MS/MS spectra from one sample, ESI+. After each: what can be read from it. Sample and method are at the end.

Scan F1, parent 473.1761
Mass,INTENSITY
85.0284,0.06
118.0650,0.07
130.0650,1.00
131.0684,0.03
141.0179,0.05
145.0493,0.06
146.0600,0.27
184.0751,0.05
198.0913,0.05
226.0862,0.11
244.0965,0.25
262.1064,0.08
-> Tentative composition C20H29N2O11+. This ion alone may not settle the call. Estimated probability 0.54. Elutes at 2.4 min.
Fragment ions: 85.0284 = C4H5O2+; 118.0650 = C8H8N+; 130.0650 = C9H8N+; 141.0179 = C6H5O4+; 145.0493 = C6H9O4+; 146.0600 = C9H8NO+; 184.0751 = C12H10NO+; 198.0913 = C13H12NO+; 226.0862 = C14H12NO2+; 244.0965 = C14H14NO3+; 262.1064 = C14H16NO4+

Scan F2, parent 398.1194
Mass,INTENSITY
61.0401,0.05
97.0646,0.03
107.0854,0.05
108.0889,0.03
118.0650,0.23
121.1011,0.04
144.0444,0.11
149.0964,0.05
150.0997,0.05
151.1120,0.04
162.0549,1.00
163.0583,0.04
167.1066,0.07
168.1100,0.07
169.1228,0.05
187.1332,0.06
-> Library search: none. Ranked ion formulas (unconfirmed): C16H20N3O9+ 0.78; C17H24N3O4S2+ 0.11. Top candidate: [M+H]+ of C16H19N3O9. Under C16H20N3O9+: fragment formulas: 169.1228 C10H17O2+, 167.1066 C10H15O2+, 162.0549 C9H8NO2+, 149.0964 C10H13O+, 144.0444 C9H6NO+, 118.0650 C8H8N+, 107.0854 C8H11+. Elutes at 2.4 min.

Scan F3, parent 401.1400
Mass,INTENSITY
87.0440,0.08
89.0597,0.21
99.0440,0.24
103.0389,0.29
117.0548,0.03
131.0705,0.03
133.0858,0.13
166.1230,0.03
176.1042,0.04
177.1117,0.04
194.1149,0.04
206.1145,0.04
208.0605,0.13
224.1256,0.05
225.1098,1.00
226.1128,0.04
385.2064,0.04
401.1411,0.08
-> Tentative composition C16H26NaO10+. Estimated probability 0.56. Elutes at 2.4 min.
Fragment ions: 87.0440 = C4H7O2+; 89.0597 = C4H9O2+; 99.0440 = C5H7O2+; 103.0389 = C4H7O3+; 133.0858 = C6H13O3+; 177.1117 = C8H17O4+; 225.1098 = C10H18NaO4+; 401.1411 = precursor

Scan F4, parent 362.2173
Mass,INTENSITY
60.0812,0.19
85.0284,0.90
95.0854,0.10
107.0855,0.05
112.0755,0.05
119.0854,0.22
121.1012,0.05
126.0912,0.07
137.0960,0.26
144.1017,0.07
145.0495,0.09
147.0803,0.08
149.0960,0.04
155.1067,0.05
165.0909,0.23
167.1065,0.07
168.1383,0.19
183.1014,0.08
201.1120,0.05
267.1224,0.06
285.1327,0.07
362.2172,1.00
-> A weak lead: CAR 10:1;O3, C17H31NO7, [M+H]+. Estimated probability 0.51. Elutes at 2.5 min.
Fragment ions: 60.0812 = C3H10N+; 85.0284 = C4H5O2+; 95.0854 = C7H11+; 107.0855 = C8H11+; 112.0755 = C6H10NO+; 119.0854 = C9H11+; 121.1012 = C9H13+; 126.0912 = C7H12NO+; 137.0960 = C9H13O+; 144.1017 = C7H14NO2+; 145.0495 = C6H9O4+; 147.0803 = C10H11O+; 149.0960 = C10H13O+; 155.1067 = C9H15O2+; 165.0909 = C10H13O2+; 167.1065 = C10H15O2+; 168.1383 = C10H18NO+; 183.1014 = C10H15O3+; 201.1120 = C10H17O4+; 267.1224 = C14H19O5+; 285.1327 = C14H21O6+; 362.2172 = precursor

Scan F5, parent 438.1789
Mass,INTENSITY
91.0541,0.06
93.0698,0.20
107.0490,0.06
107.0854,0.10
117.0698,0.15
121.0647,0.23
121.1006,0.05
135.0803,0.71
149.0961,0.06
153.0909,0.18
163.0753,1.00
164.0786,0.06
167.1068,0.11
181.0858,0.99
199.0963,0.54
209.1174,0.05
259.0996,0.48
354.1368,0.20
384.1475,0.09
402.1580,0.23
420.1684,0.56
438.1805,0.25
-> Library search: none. Ranked ion formulas (unconfirmed): C18H32NO9S+ 0.52. Under C18H32NO9S+: fragment formulas: 420.1684 C18H30NO8S+, 402.1580 C18H28NO7S+, 384.1475 C18H26NO6S+, 354.1368 C17H24NO5S+, 259.0996 C12H19O4S+, 209.1174 C12H17O3+, 199.0963 C10H15O4+, 181.0858 C10H13O3+, 167.1068 C10H15O2+, 163.0753 C10H11O2+, 153.0909 C9H13O2+, 149.0961 C10H13O+, 135.0803 C9H11O+, 121.1006 C9H13+, 121.0647 C8H9O+, 117.0698 C9H9+, 107.0854 C8H11+, 107.0490 C7H7O+, 93.0698 C7H9+, 91.0541 C7H7+. Mass differences fit H2O to 420.1684, 2 H2O to 402.1580. Elutes at 2.5 min.

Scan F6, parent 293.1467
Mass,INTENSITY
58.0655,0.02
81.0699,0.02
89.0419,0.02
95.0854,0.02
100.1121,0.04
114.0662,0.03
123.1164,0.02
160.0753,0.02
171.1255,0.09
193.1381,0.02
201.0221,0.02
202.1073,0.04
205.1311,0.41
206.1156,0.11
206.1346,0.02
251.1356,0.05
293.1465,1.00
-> Ion C13H22N2NaO4+, likely [M+Na]+ of C13H22N2O4; structure open. Estimated probability 0.88. Elutes at 2.5 min.
Fragment ions: 58.0655 = C3H8N+; 81.0699 = C6H9+; 95.0854 = C7H11+; 100.1121 = C6H14N+; 123.1164 = C9H15+; 160.0753 = C10H10NO+; 202.1073 = C9H16NO4+; 205.1311 = C10H18N2NaO+; 206.1156 = C10H17NNaO2+; 251.1356 = C11H20N2NaO3+; 293.1465 = precursor

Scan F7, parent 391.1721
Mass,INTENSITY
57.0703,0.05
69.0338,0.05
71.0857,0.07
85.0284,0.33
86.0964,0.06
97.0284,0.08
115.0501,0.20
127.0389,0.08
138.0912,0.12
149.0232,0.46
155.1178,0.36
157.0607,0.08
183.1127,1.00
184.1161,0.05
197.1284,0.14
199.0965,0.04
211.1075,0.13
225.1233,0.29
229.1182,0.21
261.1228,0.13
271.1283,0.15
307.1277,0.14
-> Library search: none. Ranked ion formulas (unconfirmed): C16H27N2O9+ 0.13; C17H23N6O5+ 0.08. By mass alone: 157.0607 C6H9N2O3+, 155.1178 C8H15N2O+, 138.0912 C8H12NO+, 127.0389 C6H7O3+, 115.0501 C4H7N2O2+, 97.0284 C5H5O2+, 86.0964 C5H12N+, 85.0284 C4H5O2+, 71.0857 C5H11+, 69.0338 C4H5O+, 57.0703 C4H9+. Elutes at 2.5 min.

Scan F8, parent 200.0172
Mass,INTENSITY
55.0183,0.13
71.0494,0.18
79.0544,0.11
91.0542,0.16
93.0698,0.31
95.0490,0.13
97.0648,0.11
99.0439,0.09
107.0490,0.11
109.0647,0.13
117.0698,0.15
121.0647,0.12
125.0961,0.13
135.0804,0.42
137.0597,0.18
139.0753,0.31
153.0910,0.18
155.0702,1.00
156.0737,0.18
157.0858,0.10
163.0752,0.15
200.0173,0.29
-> Ion formula C6H11NNaOS2+; adduct and structure open. This ion alone may not settle the call. Much of the strong signal is not assigned to this ion. Elutes at 2.5 min.

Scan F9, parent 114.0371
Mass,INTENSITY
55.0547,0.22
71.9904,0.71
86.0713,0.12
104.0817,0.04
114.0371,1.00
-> [M+H]+ of C5H7NS, probably 3-Butenyl isothiocyanate, C=CCCN=C=S. Estimated probability 0.77. Elutes at 2.5 min.
Possible structures for C5H7NS [M+H]+ (probability): 3-Butenyl isothiocyanate, C=CCCN=C=S (0.77); other (0.23)
Fragment ions: 55.0547 = C4H7+ from *CCC=C; 71.9904 = C2H2NS+; 114.0371 = precursor

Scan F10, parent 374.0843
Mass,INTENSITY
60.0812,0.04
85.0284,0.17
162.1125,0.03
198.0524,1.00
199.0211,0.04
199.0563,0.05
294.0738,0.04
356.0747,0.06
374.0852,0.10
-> Tentative composition C16H17NNaO8+. This ion alone may not settle the call. Estimated probability 0.64. Elutes at 2.5 min.
Fragment ions: 85.0284 = C4H5O2+; 198.0524 = C10H9NNaO2+; 199.0211 = C6H8NaO6+; 356.0747 = C16H15NNaO7+; 374.0852 = precursor

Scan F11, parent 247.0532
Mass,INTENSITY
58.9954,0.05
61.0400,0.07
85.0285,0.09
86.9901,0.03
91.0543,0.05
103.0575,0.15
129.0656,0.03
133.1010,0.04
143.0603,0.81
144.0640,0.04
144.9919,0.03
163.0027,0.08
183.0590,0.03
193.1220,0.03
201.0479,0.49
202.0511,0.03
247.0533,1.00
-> [M+H]+ of C12H10N2O2S; probably Dihydrocamalexic acid, O=C(O)C1CSC(c2c[nH]c3ccccc23)=N1 or a near isomer. Estimated probability 0.73. Elutes at 2.5 min.
Possible structures for C12H10N2O2S [M+H]+ (probability): Dihydrocamalexic acid, O=C(O)C1CSC(c2c[nH]c3ccccc23)=N1 (0.49); O=C(O)C1CSC(c2cccc3[nH]ccc23)=N1 (0.03); other (0.48)
Fragment ions: 58.9954 = C2H3S+; 85.0285 = C4H5O2+; 91.0543 = C7H7+; 143.0603 = C9H7N2+; 201.0479 = C11H9N2S+; 247.0533 = precursor

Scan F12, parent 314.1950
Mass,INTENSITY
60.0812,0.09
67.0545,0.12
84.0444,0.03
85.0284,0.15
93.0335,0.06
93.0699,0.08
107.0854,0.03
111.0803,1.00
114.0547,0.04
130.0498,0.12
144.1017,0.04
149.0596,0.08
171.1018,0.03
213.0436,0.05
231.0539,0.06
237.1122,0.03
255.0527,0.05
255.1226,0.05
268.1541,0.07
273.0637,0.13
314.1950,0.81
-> Tentative composition C16H28NO5+. This ion alone may not settle the call. Estimated probability 0.64. Elutes at 2.5 min.
Fragment ions: 60.0812 = C3H10N+; 67.0545 = C5H7+; 85.0284 = C4H5O2+; 93.0335 = C6H5O+; 93.0699 = C7H9+; 111.0803 = C7H11O+; 130.0498 = C5H8NO3+; 149.0596 = C9H9O2+; 255.1226 = C13H19O5+; 268.1541 = C14H22NO4+; 314.1950 = precursor

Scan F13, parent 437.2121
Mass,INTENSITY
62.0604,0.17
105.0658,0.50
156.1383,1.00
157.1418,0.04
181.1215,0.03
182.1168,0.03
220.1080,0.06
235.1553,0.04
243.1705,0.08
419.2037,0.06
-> Ion C18H33N2O10+, likely [M+H]+ of C18H32N2O10; structure open. Estimated probability 0.85. Elutes at 2.6 min.
Fragment ions: 62.0604 = C2H8NO+; 105.0658 = C3H9N2O2+; 156.1383 = C9H18NO+; 243.1705 = C12H23N2O3+; 419.2037 = C18H31N2O9+

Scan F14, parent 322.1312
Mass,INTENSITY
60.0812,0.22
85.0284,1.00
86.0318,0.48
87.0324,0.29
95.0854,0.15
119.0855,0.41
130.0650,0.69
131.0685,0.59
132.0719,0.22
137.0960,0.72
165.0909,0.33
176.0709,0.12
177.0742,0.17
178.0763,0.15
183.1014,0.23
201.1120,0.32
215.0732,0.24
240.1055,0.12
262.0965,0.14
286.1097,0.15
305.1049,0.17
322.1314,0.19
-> Ion C13H24NO6S+, likely [M+H]+ of C13H23NO6S; structure open. Estimated probability 0.77. Elutes at 2.6 min.
Fragment ions: 60.0812 = C3H10N+; 85.0284 = C4H5O2+; 95.0854 = C7H11+; 119.0855 = C9H11+; 130.0650 = C9H8N+; 137.0960 = C9H13O+; 165.0909 = C10H13O2+; 176.0709 = C10H10NO2+; 183.1014 = C10H15O3+; 201.1120 = C10H17O4+; 215.0732 = C10H15O3S+; 240.1055 = C12H18NO2S+; 286.1097 = C13H20NO4S+; 305.1049 = C13H21O6S+; 322.1314 = precursor

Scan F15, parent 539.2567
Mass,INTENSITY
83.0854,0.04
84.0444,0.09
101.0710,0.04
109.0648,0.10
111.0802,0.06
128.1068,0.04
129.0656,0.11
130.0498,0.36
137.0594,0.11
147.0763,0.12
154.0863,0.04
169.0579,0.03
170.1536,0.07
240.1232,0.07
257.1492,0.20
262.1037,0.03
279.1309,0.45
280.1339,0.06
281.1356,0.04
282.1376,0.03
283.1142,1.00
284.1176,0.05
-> Ion C24H40N2NaO10+, likely [M+Na]+ of C24H40N2O10; structure open. Estimated probability 0.75. Elutes at 2.6 min.
Fragment ions: 84.0444 = C4H6NO+; 109.0648 = C7H9O+; 111.0802 = C7H11O+; 128.1068 = C7H14NO+; 129.0656 = C5H9N2O2+; 130.0498 = C5H8NO3+; 137.0594 = C8H9O2+; 147.0763 = C5H11N2O3+; 154.0863 = C8H12NO2+; 170.1536 = C10H20NO+; 240.1232 = C12H18NO4+; 257.1492 = C12H21N2O4+; 279.1309 = C12H20N2NaO4+

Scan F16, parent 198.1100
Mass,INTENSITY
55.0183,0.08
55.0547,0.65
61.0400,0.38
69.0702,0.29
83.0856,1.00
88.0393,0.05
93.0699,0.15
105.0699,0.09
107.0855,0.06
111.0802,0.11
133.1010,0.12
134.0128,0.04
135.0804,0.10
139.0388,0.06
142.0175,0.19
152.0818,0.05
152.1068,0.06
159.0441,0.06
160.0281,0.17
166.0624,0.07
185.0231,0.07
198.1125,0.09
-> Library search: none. Formula: undetermined. By mass alone: 152.0818 C7H10N3O+, 88.0393 C3H6NO2+, 83.0856 C6H11+, 69.0702 C5H9+, 55.0547 C4H7+. Elutes at 2.6 min.

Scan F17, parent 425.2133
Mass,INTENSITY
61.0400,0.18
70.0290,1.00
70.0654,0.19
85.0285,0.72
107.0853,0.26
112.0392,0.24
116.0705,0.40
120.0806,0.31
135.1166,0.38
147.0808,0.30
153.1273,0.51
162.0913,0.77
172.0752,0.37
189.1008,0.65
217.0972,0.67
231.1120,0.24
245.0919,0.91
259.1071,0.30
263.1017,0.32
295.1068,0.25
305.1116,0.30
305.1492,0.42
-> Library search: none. Formula: undetermined. By mass alone: 153.1273 C10H17O+, 135.1166 C10H15+, 120.0806 C8H10N+, 116.0705 C5H10NO2+, 112.0392 C5H6NO2+, 107.0853 C8H11+, 85.0285 C4H5O2+, 70.0654 C4H8N+, 70.0290 C3H4NO+. Commonly read as 120.0806 (phenylalanine immonium), 70.0654 (proline immonium), though other structures fit. Elutes at 2.6 min.

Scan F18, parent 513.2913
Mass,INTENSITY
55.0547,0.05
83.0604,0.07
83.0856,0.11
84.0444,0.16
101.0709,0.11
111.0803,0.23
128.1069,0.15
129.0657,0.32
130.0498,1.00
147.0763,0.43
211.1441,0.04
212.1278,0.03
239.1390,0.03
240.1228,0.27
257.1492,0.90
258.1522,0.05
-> Tentative composition C24H41N4O8+. Estimated probability 0.89. Elutes at 2.6 min.
Fragment ions: 55.0547 = C4H7+; 83.0604 = C4H7N2+; 83.0856 = C6H11+; 84.0444 = C4H6NO+; 101.0709 = C4H9N2O+; 111.0803 = C7H11O+; 128.1069 = C7H14NO+; 129.0657 = C5H9N2O2+; 130.0498 = C5H8NO3+; 147.0763 = C5H11N2O3+; 211.1441 = C11H19N2O2+; 240.1228 = C12H18NO4+; 257.1492 = C12H21N2O4+

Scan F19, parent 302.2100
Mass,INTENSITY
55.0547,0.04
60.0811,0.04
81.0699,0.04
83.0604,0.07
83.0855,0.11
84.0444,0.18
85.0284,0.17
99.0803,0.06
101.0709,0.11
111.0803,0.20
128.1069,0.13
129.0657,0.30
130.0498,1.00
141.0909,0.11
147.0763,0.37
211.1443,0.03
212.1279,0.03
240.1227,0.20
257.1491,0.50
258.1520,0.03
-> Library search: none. Formula: undetermined. By mass alone: 141.0909 C8H13O2+, 128.1069 C7H14NO+, 111.0803 C7H11O+, 101.0709 C4H9N2O+, 99.0803 C6H11O+, 85.0284 C4H5O2+, 84.0444 C4H6NO+, 83.0855 C6H11+, 83.0604 C4H7N2+. Commonly read as 85.0284 (the acylcarnitine marker), 84.0444 (glutamate or glutamine fragment), though other structures fit. Elutes at 2.6 min.

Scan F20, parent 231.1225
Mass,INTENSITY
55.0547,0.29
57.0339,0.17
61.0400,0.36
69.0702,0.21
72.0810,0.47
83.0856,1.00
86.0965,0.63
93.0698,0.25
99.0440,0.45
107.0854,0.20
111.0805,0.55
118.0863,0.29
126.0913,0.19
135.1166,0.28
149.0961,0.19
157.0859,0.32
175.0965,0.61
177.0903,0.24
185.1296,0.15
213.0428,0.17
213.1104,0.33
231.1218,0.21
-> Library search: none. Formula: undetermined. Mass differences fit 3 H2O to 177.0903, C6H10O5 to 69.0702. By mass alone: 157.0859 C8H13O3+, 126.0913 C7H12NO+, 111.0805 C7H11O+, 107.0854 C8H11+, 99.0440 C5H7O2+, 93.0698 C7H9+, 86.0965 C5H12N+, 83.0856 C6H11+, 72.0810 C4H10N+, 69.0702 C5H9+, 57.0339 C3H5O+, 55.0547 C4H7+. Commonly read as 86.0965 (leucine or isoleucine immonium), though other structures fit. Elutes at 2.7 min.

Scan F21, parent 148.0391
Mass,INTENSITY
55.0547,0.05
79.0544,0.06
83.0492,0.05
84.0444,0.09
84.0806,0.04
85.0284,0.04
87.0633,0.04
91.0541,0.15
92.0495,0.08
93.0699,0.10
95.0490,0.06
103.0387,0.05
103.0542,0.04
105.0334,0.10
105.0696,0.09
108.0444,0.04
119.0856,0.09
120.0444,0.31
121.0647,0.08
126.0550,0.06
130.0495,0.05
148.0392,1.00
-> Ion C8H6NO2+, likely [M+H]+ of C8H5NO2; structure open. Elutes at 2.7 min.

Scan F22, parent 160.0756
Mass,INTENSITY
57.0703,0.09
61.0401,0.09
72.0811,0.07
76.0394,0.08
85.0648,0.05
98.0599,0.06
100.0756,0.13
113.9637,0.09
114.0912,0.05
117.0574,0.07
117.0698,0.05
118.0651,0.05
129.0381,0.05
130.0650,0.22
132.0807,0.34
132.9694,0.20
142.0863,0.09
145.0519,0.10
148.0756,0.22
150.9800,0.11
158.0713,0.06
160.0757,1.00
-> Ion formula C10H10NO+; adduct and structure open. Possibly formed in the source. Elutes at 2.7 min.

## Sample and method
Organism: Homo sapiens
Mass spectrometer: Q Exactive
Preparation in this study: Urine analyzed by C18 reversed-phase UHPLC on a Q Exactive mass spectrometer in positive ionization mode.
Clinical group: type 1 diabetes
Material: urine
Method: C18 RP-UHPLC positive mode, Q Exactive
Dataset: SEED Grants - - Urine
